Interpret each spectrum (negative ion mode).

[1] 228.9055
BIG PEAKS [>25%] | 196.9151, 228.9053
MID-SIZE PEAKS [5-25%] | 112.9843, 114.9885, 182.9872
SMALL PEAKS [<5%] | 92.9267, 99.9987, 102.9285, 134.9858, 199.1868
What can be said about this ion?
Likely inorganic or metal-containing ion. Confidence 0.80. RT = 1923 s Collision energy 21.5.

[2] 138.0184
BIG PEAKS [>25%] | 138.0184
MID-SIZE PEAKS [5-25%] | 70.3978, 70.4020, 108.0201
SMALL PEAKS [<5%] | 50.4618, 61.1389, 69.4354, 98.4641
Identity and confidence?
Likely inorganic or metal-containing ion. A better scan would help confirm this. Confidence 0.78. RT = 1923 s Collision energy 21.5.

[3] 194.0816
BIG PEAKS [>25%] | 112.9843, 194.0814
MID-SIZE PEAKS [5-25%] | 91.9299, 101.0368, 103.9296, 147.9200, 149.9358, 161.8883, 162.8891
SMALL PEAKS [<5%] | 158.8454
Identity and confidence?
Likely inorganic or metal-containing ion. A better scan would help confirm this. Confidence 0.78. The spectrum may be mixed. RT = 1923 s Collision energy 21.5.

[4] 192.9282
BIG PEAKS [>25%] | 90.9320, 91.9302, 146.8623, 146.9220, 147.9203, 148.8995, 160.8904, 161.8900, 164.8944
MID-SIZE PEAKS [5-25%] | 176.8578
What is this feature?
Likely inorganic or metal-containing ion. Confidence 0.80. The spectrum may be mixed. RT = 1924 s Collision energy 21.5.

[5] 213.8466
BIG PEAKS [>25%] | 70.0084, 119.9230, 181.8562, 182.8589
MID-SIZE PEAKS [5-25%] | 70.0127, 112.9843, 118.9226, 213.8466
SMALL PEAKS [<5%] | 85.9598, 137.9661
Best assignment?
Likely inorganic or metal-containing ion. Confidence 0.80. The spectrum may be mixed. RT = 1925 s Collision energy 21.5.

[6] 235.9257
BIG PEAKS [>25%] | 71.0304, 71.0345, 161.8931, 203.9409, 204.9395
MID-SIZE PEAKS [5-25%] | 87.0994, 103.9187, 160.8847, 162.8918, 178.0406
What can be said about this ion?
Likely inorganic or metal-containing ion. Confidence 0.80. RT = 1925 s Collision energy 21.5.

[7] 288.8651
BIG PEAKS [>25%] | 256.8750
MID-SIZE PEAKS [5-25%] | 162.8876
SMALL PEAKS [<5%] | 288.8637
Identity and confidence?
Likely inorganic or metal-containing ion. Confidence 0.65. RT = 1926 s Collision energy 21.5.

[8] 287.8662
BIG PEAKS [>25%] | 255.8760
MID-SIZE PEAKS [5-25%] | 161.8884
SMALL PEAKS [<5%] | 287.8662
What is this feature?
Likely inorganic or metal-containing ion. A better scan would help confirm this. Confidence 0.78. RT = 1926 s Collision energy 21.5.

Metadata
Organism: Solanum lycopersicum
MS platform: Thermo Q Exactive Plus Orbitrap
Preparation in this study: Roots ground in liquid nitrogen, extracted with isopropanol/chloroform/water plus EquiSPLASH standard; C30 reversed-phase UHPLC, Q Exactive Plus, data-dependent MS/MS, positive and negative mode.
Method: C30 reversed phase, negative mode
Material: roots
Extract: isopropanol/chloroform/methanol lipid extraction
Treatment: control (no waterlogging)
Strain: Moneymaker
Data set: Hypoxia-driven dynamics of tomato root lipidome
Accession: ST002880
